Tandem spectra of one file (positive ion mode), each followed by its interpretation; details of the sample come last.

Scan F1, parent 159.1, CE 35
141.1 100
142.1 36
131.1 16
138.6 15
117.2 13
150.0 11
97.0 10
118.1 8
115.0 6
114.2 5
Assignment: Tentative composition C7H15N2O2+. This spectrum alone may not be enough to confirm it. Eluted at 8.6 min.

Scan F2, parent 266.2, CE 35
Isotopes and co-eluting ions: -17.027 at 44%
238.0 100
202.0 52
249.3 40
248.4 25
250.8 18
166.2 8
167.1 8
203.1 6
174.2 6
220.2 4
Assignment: Tentative composition C13H32NO4+. This spectrum alone may not be enough to confirm it. Eluted at 8.6 min.

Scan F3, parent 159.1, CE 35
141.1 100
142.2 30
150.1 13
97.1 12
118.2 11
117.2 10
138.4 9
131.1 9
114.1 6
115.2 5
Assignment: Tentative composition C7H15N2O2+. This spectrum alone may not be enough to confirm it. Eluted at 8.6 min.

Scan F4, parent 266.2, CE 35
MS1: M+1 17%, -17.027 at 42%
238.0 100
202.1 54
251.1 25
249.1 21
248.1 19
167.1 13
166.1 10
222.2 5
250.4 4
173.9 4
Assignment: Tentative composition C13H32NO4+. This spectrum alone may not be enough to confirm it. Eluted at 8.7 min.

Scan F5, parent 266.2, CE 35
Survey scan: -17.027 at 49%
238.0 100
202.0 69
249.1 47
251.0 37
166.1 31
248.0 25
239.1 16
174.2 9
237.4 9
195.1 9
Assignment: Tentative composition C13H32NO4+. This spectrum alone may not be enough to confirm it. Eluted at 8.7 min.

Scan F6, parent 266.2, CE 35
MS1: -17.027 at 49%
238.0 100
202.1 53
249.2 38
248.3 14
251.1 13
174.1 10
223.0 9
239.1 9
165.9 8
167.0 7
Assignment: Tentative composition C13H32NO4+. This spectrum alone may not be enough to confirm it. Eluted at 8.9 min.

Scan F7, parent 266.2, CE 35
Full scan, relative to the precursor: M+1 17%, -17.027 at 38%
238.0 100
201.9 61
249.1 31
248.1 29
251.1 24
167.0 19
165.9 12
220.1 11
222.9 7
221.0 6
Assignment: Tentative composition C13H32NO4+. This spectrum alone may not be enough to confirm it. Eluted at 8.9 min.

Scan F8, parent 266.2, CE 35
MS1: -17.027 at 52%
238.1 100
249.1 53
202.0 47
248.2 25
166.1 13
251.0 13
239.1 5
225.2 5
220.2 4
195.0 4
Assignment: Tentative composition C13H32NO4+. This spectrum alone may not be enough to confirm it. Eluted at 9.0 min.

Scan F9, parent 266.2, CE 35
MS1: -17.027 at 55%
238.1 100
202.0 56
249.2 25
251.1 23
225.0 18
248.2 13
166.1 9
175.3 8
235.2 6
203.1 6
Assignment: Tentative composition C13H32NO4+. This spectrum alone may not be enough to confirm it. Eluted at 9.1 min.

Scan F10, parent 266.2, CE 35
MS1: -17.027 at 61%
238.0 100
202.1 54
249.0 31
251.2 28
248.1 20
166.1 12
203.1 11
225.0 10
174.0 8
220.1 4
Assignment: Tentative composition C13H32NO4+. This spectrum alone may not be enough to confirm it. Eluted at 9.3 min.

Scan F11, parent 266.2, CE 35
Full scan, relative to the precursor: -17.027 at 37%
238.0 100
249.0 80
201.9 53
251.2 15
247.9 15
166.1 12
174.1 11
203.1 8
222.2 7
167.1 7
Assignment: Tentative composition C13H32NO4+. This spectrum alone may not be enough to confirm it. Eluted at 9.4 min.

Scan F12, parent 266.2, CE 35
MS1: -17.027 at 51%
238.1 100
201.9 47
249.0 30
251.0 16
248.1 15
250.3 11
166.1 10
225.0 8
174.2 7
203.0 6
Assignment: Tentative composition C13H32NO4+. This spectrum alone may not be enough to confirm it. Eluted at 9.4 min.

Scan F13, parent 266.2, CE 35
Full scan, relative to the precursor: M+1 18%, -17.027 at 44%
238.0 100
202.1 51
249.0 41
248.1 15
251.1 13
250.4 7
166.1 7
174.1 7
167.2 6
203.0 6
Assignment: Tentative composition C13H32NO4+. This spectrum alone may not be enough to confirm it. Eluted at 9.5 min.

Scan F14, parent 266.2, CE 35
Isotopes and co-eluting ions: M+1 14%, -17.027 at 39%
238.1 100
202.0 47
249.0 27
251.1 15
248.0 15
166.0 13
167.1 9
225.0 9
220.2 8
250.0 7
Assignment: Tentative composition C13H32NO4+. This spectrum alone may not be enough to confirm it. Eluted at 9.5 min.

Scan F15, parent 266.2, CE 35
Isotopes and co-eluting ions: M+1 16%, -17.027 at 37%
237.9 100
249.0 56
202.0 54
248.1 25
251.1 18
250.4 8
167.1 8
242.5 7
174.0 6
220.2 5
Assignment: Tentative composition C13H32NO4+. This spectrum alone may not be enough to confirm it. Eluted at 9.7 min.

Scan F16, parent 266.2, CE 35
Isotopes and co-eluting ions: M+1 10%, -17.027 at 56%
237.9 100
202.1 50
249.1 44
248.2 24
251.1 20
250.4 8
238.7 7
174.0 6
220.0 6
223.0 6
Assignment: Tentative composition C13H32NO4+. This spectrum alone may not be enough to confirm it. Eluted at 9.7 min.

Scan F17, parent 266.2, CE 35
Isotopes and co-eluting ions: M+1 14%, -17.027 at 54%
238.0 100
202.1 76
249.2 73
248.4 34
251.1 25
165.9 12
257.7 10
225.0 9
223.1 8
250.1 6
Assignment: Tentative composition C13H32NO4+. This spectrum alone may not be enough to confirm it. Eluted at 9.9 min.

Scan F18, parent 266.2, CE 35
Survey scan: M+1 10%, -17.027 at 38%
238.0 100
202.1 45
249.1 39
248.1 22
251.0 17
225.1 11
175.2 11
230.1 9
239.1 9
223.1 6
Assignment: Tentative composition C13H32NO4+. This spectrum alone may not be enough to confirm it. Eluted at 10.6 min.

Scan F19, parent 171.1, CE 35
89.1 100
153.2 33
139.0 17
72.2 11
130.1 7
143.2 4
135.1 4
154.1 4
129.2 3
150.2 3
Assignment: Tentative composition C7H11N2O3+. This spectrum alone may not be enough to confirm it. Eluted at 10.7 min.

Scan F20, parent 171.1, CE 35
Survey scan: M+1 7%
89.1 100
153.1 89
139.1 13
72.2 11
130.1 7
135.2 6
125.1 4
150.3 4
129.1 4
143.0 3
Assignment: Tentative composition C7H11N2O3+. This spectrum alone may not be enough to confirm it. Eluted at 10.9 min.

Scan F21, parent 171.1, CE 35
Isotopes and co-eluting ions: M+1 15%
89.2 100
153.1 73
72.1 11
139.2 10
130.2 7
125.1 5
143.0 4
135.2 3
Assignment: Tentative composition C7H11N2O3+. This spectrum alone may not be enough to confirm it. Eluted at 11.0 min.

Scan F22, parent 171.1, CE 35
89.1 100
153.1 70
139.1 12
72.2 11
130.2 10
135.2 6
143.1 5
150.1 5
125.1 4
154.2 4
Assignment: Tentative composition C7H11N2O3+. This spectrum alone may not be enough to confirm it. Eluted at 11.0 min.

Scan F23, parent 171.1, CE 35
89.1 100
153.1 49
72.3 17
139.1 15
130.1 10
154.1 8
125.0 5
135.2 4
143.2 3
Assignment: Tentative composition C7H11N2O3+. This spectrum alone may not be enough to confirm it. Eluted at 11.1 min.

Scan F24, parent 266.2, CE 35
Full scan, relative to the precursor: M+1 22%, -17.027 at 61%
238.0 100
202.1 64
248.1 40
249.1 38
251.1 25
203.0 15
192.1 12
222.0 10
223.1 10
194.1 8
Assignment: Tentative composition C13H32NO4+. This spectrum alone may not be enough to confirm it. Eluted at 11.2 min.

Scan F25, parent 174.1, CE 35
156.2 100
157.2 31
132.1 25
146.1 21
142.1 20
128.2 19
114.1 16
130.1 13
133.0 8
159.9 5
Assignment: Tentative composition C9H20NS+. This spectrum alone may not be enough to confirm it. Eluted at 12.1 min.

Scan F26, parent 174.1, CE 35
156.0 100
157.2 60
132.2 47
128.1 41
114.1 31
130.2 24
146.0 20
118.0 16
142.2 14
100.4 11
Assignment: Tentative composition C9H20NS+. This spectrum alone may not be enough to confirm it. Eluted at 12.1 min.

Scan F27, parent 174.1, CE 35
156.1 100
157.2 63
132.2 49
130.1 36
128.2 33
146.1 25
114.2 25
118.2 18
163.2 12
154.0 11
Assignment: Tentative composition C9H20NS+. This spectrum alone may not be enough to confirm it. Eluted at 12.2 min.

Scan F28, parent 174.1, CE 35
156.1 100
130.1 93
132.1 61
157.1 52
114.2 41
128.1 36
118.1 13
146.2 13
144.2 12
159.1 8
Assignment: Tentative composition C9H20NS+. This spectrum alone may not be enough to confirm it. Eluted at 12.2 min.

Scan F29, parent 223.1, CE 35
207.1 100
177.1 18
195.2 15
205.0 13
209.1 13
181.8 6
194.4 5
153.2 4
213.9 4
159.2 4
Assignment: Tentative composition C11H15N2O3+. This spectrum alone may not be enough to confirm it. The spectrum may be mixed. Eluted at 12.2 min.

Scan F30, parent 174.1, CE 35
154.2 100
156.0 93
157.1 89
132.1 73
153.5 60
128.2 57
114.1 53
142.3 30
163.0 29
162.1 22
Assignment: Tentative composition C9H20NS+. This spectrum alone may not be enough to confirm it. Eluted at 12.6 min.

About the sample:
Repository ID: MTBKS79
